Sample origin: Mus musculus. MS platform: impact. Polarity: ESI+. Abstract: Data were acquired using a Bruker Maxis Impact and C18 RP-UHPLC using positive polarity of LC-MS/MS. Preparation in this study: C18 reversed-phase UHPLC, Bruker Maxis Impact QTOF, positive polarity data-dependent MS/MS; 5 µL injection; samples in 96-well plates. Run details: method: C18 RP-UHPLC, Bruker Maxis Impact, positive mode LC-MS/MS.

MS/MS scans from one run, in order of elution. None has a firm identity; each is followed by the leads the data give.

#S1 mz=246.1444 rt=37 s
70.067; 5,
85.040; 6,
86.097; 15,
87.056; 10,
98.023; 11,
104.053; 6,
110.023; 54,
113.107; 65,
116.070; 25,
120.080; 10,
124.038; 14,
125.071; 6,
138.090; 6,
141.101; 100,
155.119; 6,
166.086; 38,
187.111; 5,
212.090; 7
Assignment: Tentatively Asn-Leu, CC(C)CC(NC(=O)C(N)CC(N)=O)C(=O)O or a related isomer (C10H19N3O4, [M+H]+). Confidence 0.63.
Ranked candidates for C10H19N3O4 [M+H]+: Asn-Leu, CC(C)CC(NC(=O)C(N)CC(N)=O)C(=O)O, p=0.63; Asparaginyl-Isoleucine, CCC(C)C(NC(=O)C(N)CC(N)=O)C(=O)O, p=0.04; none of these, p=0.33
Peaks: 85.040 = C3H5N2O+; 86.097 = C5H12N+; 87.056 = C3H7N2O+; 98.023 = C4H4NO2+; 110.023 = C5H4NO2+; 113.107 = C6H13N2+; 116.070 = C5H10NO2+; 124.038 = C6H6NO2+; 125.071 = C6H9N2O+; 138.090 = C8H12NO+; 141.101 = C7H13N2O+; 155.119 = C8H15N2O+ (loss of C2H5NO3); 166.086 = C9H12NO2+ (loss of CH8N2O2)

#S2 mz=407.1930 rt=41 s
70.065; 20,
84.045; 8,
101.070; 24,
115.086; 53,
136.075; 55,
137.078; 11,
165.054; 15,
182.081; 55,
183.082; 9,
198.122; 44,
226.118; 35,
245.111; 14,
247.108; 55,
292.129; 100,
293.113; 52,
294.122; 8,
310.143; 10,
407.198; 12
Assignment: [M+H]+ of C19H26N4O6; probably Pro-Gln-Tyr, NC(=O)CCC(NC(=O)C1CCCN1)C(=O)NC(Cc1ccc(O)cc1)C(=O)O or a near isomer. Likely class: Polypeptides. Confidence 0.78.
Ranked candidates for C19H26N4O6 [M+H]+: Pro-Gln-Tyr, NC(=O)CCC(NC(=O)C1CCCN1)C(=O)NC(Cc1ccc(O)cc1)C(=O)O, p=0.78; none of these, p=0.22
Peaks: 70.065 = C4H8N+; 84.045 = C4H6NO+; 101.070 = C4H9N2O+; 115.086 = C5H11N2O+; 136.075 = C8H10NO+; 165.054 = C9H9O3+; 182.081 = C9H12NO3+; 198.122 = C9H16N3O2+; 226.118 = C10H16N3O3+; 245.111 = C10H17N2O5+; 247.108 = C13H15N2O3+; 292.129 = C14H18N3O4+; 293.113 = C14H17N2O5+; 294.122 = C17H16N3O2+

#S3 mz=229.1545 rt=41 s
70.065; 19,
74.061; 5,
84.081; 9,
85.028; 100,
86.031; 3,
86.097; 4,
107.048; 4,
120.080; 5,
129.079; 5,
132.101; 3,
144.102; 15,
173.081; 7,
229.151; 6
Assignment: Ion C11H21N2O3+, likely [M+H]+ of C11H20N2O3; structure open. This scan alone may not settle the call. Confidence 0.72.
Peaks: 70.065 = C4H8N+; 74.061 = C3H8NO+; 84.081 = C5H10N+; 85.028 = C4H5O2+; 86.097 = C5H12N+; 144.102 = C7H14NO2+ (loss of C4H7NO); 229.151 = C11H21N2O3+ precursor

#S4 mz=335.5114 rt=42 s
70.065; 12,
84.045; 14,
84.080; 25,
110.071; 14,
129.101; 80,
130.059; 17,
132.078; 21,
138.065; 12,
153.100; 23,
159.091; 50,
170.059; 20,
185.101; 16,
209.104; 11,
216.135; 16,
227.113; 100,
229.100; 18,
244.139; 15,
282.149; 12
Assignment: By mass alone: 84.080 C5H10N+, 84.045 C4H6NO+, 70.065 C4H8N+. Commonly read as 84.080 (lysine or pipecolate immonium), though other structures fit.

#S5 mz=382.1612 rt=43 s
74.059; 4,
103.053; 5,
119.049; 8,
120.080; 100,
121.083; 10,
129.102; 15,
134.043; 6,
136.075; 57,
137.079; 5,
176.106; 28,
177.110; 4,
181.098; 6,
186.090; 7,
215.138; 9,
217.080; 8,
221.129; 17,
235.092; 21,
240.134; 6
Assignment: Best ion formula, uncertain: C17H24N3O7+. This scan alone may not settle the call. Confidence 0.62.
Ranked candidates for C17H23N3O7 [M+H]+: Phe-Thr-Asp, CC(O)C(NC(=O)C(N)Cc1ccccc1)C(=O)NC(CC(=O)O)C(=O)O, p=0.39; none of these, p=0.61
Peaks: 103.053 = C8H7+; 119.049 = C8H7O+; 134.043 = C4H8NO4+; 136.075 = C8H10NO+; 176.106 = C11H14NO+; 181.098 = C9H13N2O2+; 186.090 = C12H12NO+; 215.138 = C10H19N2O3+; 217.080 = C8H13N2O5+; 221.129 = C12H17N2O2+; 235.092 = C8H15N2O6+; 240.134 = C11H18N3O3+

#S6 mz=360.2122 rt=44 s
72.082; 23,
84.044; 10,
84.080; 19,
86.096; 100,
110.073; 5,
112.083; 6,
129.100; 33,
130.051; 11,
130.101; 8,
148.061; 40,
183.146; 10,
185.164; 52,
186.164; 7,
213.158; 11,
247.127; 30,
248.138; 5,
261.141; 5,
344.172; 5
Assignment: Tentatively Ile-Val-Glu, CCC(C)C(N)C(=O)NC(C(=O)NC(CCC(=O)O)C(=O)O)C(C)C or a related isomer (C16H29N3O6, [M+H]+). Likely class: Polypeptides. Confidence 0.51.
Ranked candidates for C16H29N3O6 [M+H]+: Leu-Val-Glu, CC(C)CC(N)C(=O)NC(C(=O)NC(CCC(=O)O)C(=O)O)C(C)C, p=0.18; Ile-Val-Glu, CCC(C)C(N)C(=O)NC(C(=O)NC(CCC(=O)O)C(=O)O)C(C)C, p=0.09; Val-Leu-Glu, CC(C)CC(NC(=O)C(N)C(C)C)C(=O)NC(CCC(=O)O)C(=O)O, p=0.04; none of these, p=0.69
Peaks: 72.082 = C4H10N+; 84.044 = C4H6NO+; 84.080 = C5H10N+; 86.096 = C5H12N+; 148.061 = C5H10NO4+; 185.164 = C10H21N2O+; 213.158 = C11H21N2O2+; 247.127 = C10H19N2O5+; 248.138 = C13H18N3O2+; 261.141 = C11H21N2O5+ (loss of C5H9NO)

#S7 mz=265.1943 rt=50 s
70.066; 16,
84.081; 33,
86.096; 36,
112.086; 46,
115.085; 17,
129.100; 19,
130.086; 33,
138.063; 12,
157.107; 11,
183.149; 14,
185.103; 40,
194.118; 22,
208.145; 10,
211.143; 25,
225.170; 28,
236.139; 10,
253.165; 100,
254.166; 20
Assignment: By mass alone: 86.096 C5H12N+, 70.066 C4H8N+. Commonly read as 86.096 (leucine or isoleucine immonium), 70.066 (proline immonium), though other structures fit.

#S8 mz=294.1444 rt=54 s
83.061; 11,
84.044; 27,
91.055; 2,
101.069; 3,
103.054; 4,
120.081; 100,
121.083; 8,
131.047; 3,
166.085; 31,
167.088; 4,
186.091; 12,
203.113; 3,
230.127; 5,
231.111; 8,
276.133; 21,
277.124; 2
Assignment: [M+H]+ of C14H19N3O4; probably Gln-Phe, NC(=O)CCC(N)C(=O)NC(Cc1ccccc1)C(=O)O or a near isomer. Likely class: Carboxylic acids and derivatives. Confidence 0.75.
Ranked candidates for C14H19N3O4 [M+H]+: Gln-Phe, NC(=O)CCC(N)C(=O)NC(Cc1ccccc1)C(=O)O, p=0.75; none of these, p=0.25
Peaks: 83.061 = C4H7N2+; 84.044 = C4H6NO+; 166.085 = C9H12NO2+; 186.091 = C12H12NO+; 230.127 = C13H16N3O+ (loss of CH2O2 + H2O); 231.111 = C13H15N2O2+ (loss of CH5NO2); 276.133 = C14H18N3O3+ (loss of H2O)

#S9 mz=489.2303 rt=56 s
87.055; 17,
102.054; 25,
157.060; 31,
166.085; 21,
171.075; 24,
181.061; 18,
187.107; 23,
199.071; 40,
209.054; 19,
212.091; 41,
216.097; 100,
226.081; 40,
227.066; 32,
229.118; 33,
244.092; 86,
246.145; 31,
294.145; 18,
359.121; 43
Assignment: Tentatively CCC(C)C(NC(=O)C(CC(N)=O)NC(=O)C(CCC(=O)O)NC(=O)C(N)CC(N)=O)C(=O)O or a related isomer (C19H32N6O9, [M+H]+). Confidence 0.52.
Ranked candidates for C19H32N6O9 [M+H]+: CCC(C)C(NC(=O)C(CC(N)=O)NC(=O)C(CCC(=O)O)NC(=O)C(N)CC(N)=O)C(=O)O, p=0.25; CC(C)CC(NC(=O)C(CC(N)=O)NC(=O)C(CCC(=O)O)NC(=O)C(N)CC(N)=O)C(=O)O (in silico), p=0.08; none of these, p=0.67
Peaks: 87.055 = C3H7N2O+; 102.054 = C4H8NO2+; 157.060 = C6H9N2O3+; 166.085 = C9H12NO2+; 171.075 = C7H11N2O3+; 181.061 = C8H9N2O3+; 187.107 = C8H15N2O3+; 216.097 = C8H14N3O4+; 226.081 = C9H12N3O4+; 244.092 = C9H14N3O5+; 246.145 = C10H20N3O4+; 294.145 = C14H20N3O4+

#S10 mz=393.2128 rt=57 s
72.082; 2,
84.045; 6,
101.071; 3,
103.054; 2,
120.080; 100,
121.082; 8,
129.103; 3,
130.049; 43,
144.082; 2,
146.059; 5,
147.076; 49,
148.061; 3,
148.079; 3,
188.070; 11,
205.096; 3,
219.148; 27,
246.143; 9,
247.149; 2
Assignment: Tentatively Val-Phe-Gln, CC(C)C(N)C(=O)NC(Cc1ccccc1)C(=O)NC(CCC(N)=O)C(=O)O or a related isomer (C19H28N4O5, [M+H]+). Likely class: Polypeptides. Confidence 0.67.
Ranked candidates for C19H28N4O5 [M+H]+: Val-Phe-Gln, CC(C)C(N)C(=O)NC(Cc1ccccc1)C(=O)NC(CCC(N)=O)C(=O)O, p=0.67; Phe-Val-Gln, CC(C)C(NC(=O)C(N)Cc1ccccc1)C(=O)NC(CCC(N)=O)C(=O)O, p=0.10; none of these, p=0.23
Peaks: 84.045 = C4H6NO+; 130.049 = C5H8NO3+; 146.059 = C9H8NO+; 147.076 = C5H11N2O3+; 188.070 = C11H10NO2+; 219.148 = C13H19N2O+; 246.143 = C10H20N3O4+

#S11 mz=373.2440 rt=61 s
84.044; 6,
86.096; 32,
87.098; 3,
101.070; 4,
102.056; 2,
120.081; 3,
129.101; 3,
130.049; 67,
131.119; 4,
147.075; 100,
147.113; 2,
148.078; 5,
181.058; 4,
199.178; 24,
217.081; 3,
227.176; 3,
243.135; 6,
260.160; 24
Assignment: Tentatively Ile-Ile-Gln, CCC(C)C(N)C(=O)NC(C(=O)NC(CCC(N)=O)C(=O)O)C(C)CC or a related isomer (C17H32N4O5, [M+H]+). Likely class: Polypeptides. Confidence 0.52.
Ranked candidates for C17H32N4O5 [M+H]+: Leu-Leu-Gln, CC(C)CC(N)C(=O)NC(CC(C)C)C(=O)NC(CCC(N)=O)C(=O)O, p=0.12; Ile-Ile-Gln, CCC(C)C(N)C(=O)NC(C(=O)NC(CCC(N)=O)C(=O)O)C(C)CC, p=0.09; Leu-Ile-Gln, CCC(C)C(NC(=O)C(N)CC(C)C)C(=O)NC(CCC(N)=O)C(=O)O, p=0.08; Ile-Leu-Gln, CCC(C)C(N)C(=O)NC(CC(C)C)C(=O)NC(CCC(N)=O)C(=O)O, p=0.07; none of these, p=0.64
Peaks: 84.044 = C4H6NO+; 86.096 = C5H12N+; 130.049 = C5H8NO3+; 147.075 = C5H11N2O3+; 199.178 = C11H23N2O+; 260.160 = C11H22N3O4+

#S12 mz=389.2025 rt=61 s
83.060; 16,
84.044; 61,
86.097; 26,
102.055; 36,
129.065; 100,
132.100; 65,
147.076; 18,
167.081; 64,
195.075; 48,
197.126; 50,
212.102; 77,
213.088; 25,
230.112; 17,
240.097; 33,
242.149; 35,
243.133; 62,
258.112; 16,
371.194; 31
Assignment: Tentatively Glu-Gln-Leu, CC(C)CC(NC(=O)C(CCC(N)=O)NC(=O)C(N)CCC(=O)O)C(=O)O or a related isomer (C16H28N4O7, [M+H]+). Likely class: Carboxylic acids and derivatives. Confidence 0.51.
Ranked candidates for C16H28N4O7 [M+H]+: Glu-Gln-Leu, CC(C)CC(NC(=O)C(CCC(N)=O)NC(=O)C(N)CCC(=O)O)C(=O)O, p=0.24; Glu-Gln-Ile, CCC(C)C(NC(=O)C(CCC(N)=O)NC(=O)C(N)CCC(=O)O)C(=O)O, p=0.06; Gln-Glu-Leu, CC(C)CC(NC(=O)C(CCC(=O)O)NC(=O)C(N)CCC(N)=O)C(=O)O, p=0.03; none of these, p=0.67
Peaks: 83.060 = C4H7N2+; 84.044 = C4H6NO+; 86.097 = C5H12N+; 102.055 = C4H8NO2+; 129.065 = C5H9N2O2+; 147.076 = C5H11N2O3+; 167.081 = C8H11N2O2+; 195.075 = C9H11N2O3+; 197.126 = C10H17N2O2+; 212.102 = C9H14N3O3+; 230.112 = C9H16N3O4+; 240.097 = C10H14N3O4+; 242.149 = C11H20N3O3+; 243.133 = C11H19N2O4+; 258.112 = C15H16NO3+; 371.194 = C16H27N4O6+ (loss of H2O)

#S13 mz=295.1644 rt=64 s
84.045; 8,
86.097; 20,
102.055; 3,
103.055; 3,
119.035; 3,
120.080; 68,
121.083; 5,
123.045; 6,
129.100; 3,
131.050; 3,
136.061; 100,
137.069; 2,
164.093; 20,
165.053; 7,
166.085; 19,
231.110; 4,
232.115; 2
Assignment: Ion C15H23N2O4+, likely [M+H]+ of C15H22N2O4; structure open. Likely class: Carboxylic acids and derivatives. Confidence 0.80.
Ranked candidates for C15H22N2O4 [M+H]+: H-Leu-Tyr-OH, CC(C)CC(N)C(=O)NC(Cc1ccc(O)cc1)C(=O)O, p=0.12; Ile-Tyr, CCC(C)C(N)C(=O)NC(Cc1ccc(O)cc1)C(=O)O, p=0.03; none of these, p=0.85
Peaks: 84.045 = C4H6NO+; 86.097 = C5H12N+; 123.045 = C7H7O2+; 136.061 = C4H10NO4+; 165.053 = C9H9O3+; 166.085 = C9H12NO2+; 231.110 = C13H15N2O2+ (loss of C2H8O2)

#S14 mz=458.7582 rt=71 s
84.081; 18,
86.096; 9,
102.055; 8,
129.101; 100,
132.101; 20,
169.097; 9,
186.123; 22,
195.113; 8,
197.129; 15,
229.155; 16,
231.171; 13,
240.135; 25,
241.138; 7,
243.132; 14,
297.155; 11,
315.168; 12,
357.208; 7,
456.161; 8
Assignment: By mass alone: 102.055 C4H8NO2+, 86.096 C5H12N+, 84.081 C5H10N+. Commonly read as 84.081 (lysine or pipecolate immonium), though other structures fit.

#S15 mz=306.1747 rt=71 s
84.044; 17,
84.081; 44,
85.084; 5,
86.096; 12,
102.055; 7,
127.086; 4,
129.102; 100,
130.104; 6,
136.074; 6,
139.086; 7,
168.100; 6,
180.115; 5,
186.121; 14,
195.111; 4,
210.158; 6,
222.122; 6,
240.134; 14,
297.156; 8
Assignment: By mass alone: 102.055 C4H8NO2+, 86.096 C5H12N+, 84.081 C5H10N+, 84.044 C4H6NO+. Commonly read as 84.081 (lysine or pipecolate immonium), 84.044 (glutamate or glutamine fragment), though other structures fit.

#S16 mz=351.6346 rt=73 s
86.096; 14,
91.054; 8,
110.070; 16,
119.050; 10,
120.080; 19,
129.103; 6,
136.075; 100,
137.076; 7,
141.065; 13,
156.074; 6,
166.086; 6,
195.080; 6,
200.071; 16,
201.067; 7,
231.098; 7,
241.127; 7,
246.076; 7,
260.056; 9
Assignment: By mass alone: 91.054 C7H7+, 86.096 C5H12N+.

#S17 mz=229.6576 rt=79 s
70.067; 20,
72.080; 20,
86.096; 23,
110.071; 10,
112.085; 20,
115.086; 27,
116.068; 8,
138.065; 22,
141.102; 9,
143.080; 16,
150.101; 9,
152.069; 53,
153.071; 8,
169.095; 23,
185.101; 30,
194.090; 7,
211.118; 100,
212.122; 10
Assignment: Unassigned.

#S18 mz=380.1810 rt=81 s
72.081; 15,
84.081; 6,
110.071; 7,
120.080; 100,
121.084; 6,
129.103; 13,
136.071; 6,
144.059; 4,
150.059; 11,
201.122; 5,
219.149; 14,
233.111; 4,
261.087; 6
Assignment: Tentatively Asp-Val-Phe, CC(C)C(NC(=O)C(N)CC(=O)O)C(=O)NC(Cc1ccccc1)C(=O)O or a related isomer (C18H25N3O6, [M+H]+). Confidence 0.52.
Peaks: 72.081 = C4H10N+; 84.081 = C5H10N+; 110.071 = C5H8N3+; 136.071 = C3H10N3O3+; 201.122 = C9H17N2O3+; 219.149 = C13H19N2O+; 233.111 = C9H17N2O5+; 261.087 = C13H13N2O4+

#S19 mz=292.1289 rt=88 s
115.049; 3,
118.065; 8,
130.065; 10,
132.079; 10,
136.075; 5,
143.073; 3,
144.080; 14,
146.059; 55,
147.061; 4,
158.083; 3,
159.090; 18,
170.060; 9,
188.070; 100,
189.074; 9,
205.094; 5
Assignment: Tentatively NC(CO)C(=O)NC(Cc1c[nH]c2ccccc12)C(=O)O or a related isomer (C14H17N3O4, [M+H]+). Confidence 0.68.
Ranked candidates for C14H17N3O4 [M+H]+: NC(CO)C(=O)NC(Cc1c[nH]c2ccccc12)C(=O)O, p=0.68; none of these, p=0.32
Peaks: 118.065 = C8H8N+; 130.065 = C9H8N+; 132.079 = C9H10N+; 136.075 = C8H10NO+; 144.080 = C10H10N+; 146.059 = C9H8NO+; 159.090 = C10H11N2+; 170.060 = C11H8NO+; 188.070 = C11H10NO2+; 205.094 = C11H13N2O2+ (loss of C3H5NO2)

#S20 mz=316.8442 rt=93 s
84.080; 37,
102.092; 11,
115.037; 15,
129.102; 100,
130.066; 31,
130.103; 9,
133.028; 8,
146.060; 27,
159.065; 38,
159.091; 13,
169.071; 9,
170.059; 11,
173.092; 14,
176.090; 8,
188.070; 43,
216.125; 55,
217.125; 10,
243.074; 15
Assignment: By mass alone: 102.092 C5H12NO+, 84.080 C5H10N+. Commonly read as 84.080 (lysine or pipecolate immonium), though other structures fit.

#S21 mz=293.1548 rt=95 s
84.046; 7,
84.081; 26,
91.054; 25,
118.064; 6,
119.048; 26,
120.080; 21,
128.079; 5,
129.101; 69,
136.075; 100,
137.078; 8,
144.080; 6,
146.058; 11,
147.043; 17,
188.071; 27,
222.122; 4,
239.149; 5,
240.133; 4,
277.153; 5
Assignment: By mass alone: 144.080 C10H10N+, 118.064 C8H8N+, 91.054 C7H7+, 84.081 C5H10N+. Commonly read as 91.054 (benzyl or tropylium), 84.081 (lysine or pipecolate immonium), though other structures fit.

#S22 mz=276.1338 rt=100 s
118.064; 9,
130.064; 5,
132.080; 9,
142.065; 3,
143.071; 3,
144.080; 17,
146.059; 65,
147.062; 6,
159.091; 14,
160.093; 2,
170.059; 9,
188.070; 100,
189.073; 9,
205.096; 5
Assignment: [M+H]+ of C14H17N3O3; probably Alanyl-tryptophan, CC(N)C(=O)NC(Cc1c[nH]c2ccccc12)C(=O)O or a near isomer. Likely class: Carboxylic acids and derivatives. Confidence 0.71.
Ranked candidates for C14H17N3O3 [M+H]+: Alanyl-tryptophan, CC(N)C(=O)NC(Cc1c[nH]c2ccccc12)C(=O)O, p=0.71; none of these, p=0.29
Peaks: 118.064 = C8H8N+; 130.064 = C9H8N+; 132.080 = C9H10N+; 144.080 = C10H10N+; 146.059 = C9H8NO+; 159.091 = C10H11N2+; 170.059 = C11H8NO+; 188.070 = C11H10NO2+ (loss of C3H8N2O); 205.096 = C11H13N2O2+ (loss of C3H5NO)

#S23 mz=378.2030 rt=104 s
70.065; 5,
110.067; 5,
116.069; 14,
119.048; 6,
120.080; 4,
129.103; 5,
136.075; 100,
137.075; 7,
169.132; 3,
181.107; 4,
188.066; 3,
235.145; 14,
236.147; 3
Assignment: [M+H]+ of C19H27N3O5; probably Tyr-Val-Pro, CC(C)C(NC(=O)C(N)Cc1ccc(O)cc1)C(=O)N1CCCC1C(=O)O or a near isomer. Likely class: Carboxylic acids and derivatives. Confidence 0.78.
Ranked candidates for C19H27N3O5 [M+H]+: Tyr-Val-Pro, CC(C)C(NC(=O)C(N)Cc1ccc(O)cc1)C(=O)N1CCCC1C(=O)O, p=0.78; none of these, p=0.22
Peaks: 70.065 = C4H8N+; 116.069 = C5H10NO2+; 119.048 = C8H7O+; 136.075 = C8H10NO+

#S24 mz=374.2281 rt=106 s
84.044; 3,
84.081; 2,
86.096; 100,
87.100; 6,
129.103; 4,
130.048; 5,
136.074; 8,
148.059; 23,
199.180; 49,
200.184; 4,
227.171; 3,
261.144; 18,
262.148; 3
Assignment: Tentatively Ile-Ile-Glu, CCC(C)C(N)C(=O)NC(C(=O)NC(CCC(=O)O)C(=O)O)C(C)CC or a related isomer (C17H31N3O6, [M+H]+). Confidence 0.51.
Ranked candidates for C17H31N3O6 [M+H]+: Ile-Ile-Glu, CCC(C)C(N)C(=O)NC(C(=O)NC(CCC(=O)O)C(=O)O)C(C)CC, p=0.16; Leu-Leu-Glu, CC(C)CC(N)C(=O)NC(CC(C)C)C(=O)NC(CCC(=O)O)C(=O)O, p=0.10; Ile-Leu-Glu, CCC(C)C(N)C(=O)NC(CC(C)C)C(=O)NC(CCC(=O)O)C(=O)O, p=0.07; Leu-Ile-Glu, CCC(C)C(NC(=O)C(N)CC(C)C)C(=O)NC(CCC(=O)O)C(=O)O, p=0.05; none of these, p=0.62
Peaks: 86.096 = C5H12N+; 130.048 = C5H8NO3+; 136.074 = C8H10NO+; 148.059 = C5H10NO4+; 199.180 = C11H23N2O+; 261.144 = C11H21N2O5+

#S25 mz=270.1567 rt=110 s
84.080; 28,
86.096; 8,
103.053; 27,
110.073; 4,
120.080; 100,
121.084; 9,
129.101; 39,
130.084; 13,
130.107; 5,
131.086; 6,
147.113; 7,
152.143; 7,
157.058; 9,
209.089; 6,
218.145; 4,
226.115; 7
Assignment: By mass alone: 152.143 C10H18N+, 86.096 C5H12N+, 84.080 C5H10N+. Commonly read as 84.080 (lysine or pipecolate immonium), though other structures fit.
